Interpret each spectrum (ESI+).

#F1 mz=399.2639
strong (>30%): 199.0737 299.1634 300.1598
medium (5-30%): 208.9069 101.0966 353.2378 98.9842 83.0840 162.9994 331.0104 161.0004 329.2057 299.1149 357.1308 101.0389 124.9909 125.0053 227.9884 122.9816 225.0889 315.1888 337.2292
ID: Small ions: 101.0966 C6H13O+, 101.0389 C8H5+. No formula scored well. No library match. tR 618 s.

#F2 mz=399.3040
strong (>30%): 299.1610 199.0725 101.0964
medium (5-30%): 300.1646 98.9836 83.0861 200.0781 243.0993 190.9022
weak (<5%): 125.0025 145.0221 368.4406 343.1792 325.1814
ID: Small ions: 101.0964 C6H13O+, 83.0861 C6H11+. No formula scored well. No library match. tR 567 s.

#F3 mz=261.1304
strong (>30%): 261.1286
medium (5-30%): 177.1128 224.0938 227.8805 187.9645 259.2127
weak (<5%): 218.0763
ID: [M+Na]+ of C10H22O6, probably pentaethylene glycol, OCCOCCOCCOCCOCCO. tR 498 s.

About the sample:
Instrument: maXis
Study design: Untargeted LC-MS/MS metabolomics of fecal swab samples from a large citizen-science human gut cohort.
Run type: blank
Dataset: AmericanGut3K dataset
